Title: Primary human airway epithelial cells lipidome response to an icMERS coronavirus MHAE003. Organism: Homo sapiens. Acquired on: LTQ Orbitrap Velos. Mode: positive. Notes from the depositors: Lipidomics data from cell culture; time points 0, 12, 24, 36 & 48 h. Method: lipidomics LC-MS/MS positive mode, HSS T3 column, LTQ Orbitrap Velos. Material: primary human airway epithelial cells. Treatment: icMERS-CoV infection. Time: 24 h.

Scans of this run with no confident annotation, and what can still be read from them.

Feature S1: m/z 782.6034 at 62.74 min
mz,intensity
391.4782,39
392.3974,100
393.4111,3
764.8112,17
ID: Best ion formula, uncertain: C45H85NO7P+. A better scan would help confirm this.

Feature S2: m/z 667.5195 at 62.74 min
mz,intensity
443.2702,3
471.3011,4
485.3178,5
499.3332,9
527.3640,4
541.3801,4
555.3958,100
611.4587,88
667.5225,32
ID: Best ion formula, uncertain: C43H72O3P+.
Peaks:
- m/z 471.3011 C29H44O3P+
- m/z 485.3178 C30H46O3P+
- m/z 499.3332 C31H48O3P+
- m/z 555.3958 C35H56O3P+
- m/z 611.4587 C39H64O3P+
- m/z 667.5225 C43H72O3P+ precursor

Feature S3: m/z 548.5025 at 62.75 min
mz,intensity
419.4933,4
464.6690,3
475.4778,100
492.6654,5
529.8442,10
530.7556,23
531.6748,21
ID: Reads as inorganic or metal-containing ion.

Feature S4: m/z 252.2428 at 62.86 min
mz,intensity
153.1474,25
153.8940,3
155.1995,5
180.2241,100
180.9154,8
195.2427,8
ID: The ion is C15H30N3+. A better scan would help confirm this. Some main peaks are unassigned, so the spectrum may be mixed.

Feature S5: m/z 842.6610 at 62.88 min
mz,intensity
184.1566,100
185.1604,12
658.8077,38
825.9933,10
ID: Best ion formula, uncertain: C48H93NO8P+. A better scan would help confirm this. Some main peaks are unassigned, so the spectrum may be mixed.

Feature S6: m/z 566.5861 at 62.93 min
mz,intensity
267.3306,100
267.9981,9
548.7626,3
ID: Best ion formula, uncertain: C37H76NO2+. Some main peaks are unassigned, so the spectrum may be mixed.

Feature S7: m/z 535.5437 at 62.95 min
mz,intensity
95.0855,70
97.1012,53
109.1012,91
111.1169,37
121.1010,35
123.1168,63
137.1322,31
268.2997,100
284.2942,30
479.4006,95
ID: Best ion formula, uncertain: C36H71O2+. This ion alone may not settle the call.
Peaks:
- m/z 95.0855 C7H11+
- m/z 97.1012 C7H13+
- m/z 109.1012 C8H13+
- m/z 111.1169 C8H15+
- m/z 121.1010 C9H13+
- m/z 123.1168 C9H15+
- m/z 137.1322 C10H17+

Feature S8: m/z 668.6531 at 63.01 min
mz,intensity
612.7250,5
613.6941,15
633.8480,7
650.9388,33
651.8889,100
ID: Reads as inorganic or metal-containing ion.

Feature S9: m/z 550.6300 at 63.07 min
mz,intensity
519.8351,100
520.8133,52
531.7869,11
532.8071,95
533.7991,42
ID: Reads as inorganic or metal-containing ion.

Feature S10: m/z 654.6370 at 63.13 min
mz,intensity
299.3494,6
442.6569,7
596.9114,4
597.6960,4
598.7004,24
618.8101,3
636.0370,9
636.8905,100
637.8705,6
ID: Best ion formula, uncertain: C41H84NO4+. A better scan would help confirm this. Some main peaks are unassigned, so the spectrum may be mixed.

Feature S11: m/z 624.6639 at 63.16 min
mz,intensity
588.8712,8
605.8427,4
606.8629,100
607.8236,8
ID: Reads as inorganic or metal-containing ion. A better scan would help confirm this.

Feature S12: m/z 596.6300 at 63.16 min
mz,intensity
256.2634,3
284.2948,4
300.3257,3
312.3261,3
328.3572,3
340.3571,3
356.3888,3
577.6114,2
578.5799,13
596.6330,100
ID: Reads as inorganic or metal-containing ion. A better scan would help confirm this.

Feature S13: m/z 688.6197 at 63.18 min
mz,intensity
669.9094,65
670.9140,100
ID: Reads as inorganic or metal-containing ion.

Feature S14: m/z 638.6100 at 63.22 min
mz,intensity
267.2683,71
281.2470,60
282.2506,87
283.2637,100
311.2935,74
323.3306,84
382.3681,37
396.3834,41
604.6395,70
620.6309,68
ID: Unassigned.

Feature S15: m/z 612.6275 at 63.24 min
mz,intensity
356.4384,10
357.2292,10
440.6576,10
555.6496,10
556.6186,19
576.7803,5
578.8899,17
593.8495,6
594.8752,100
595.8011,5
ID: Reads as inorganic or metal-containing ion.
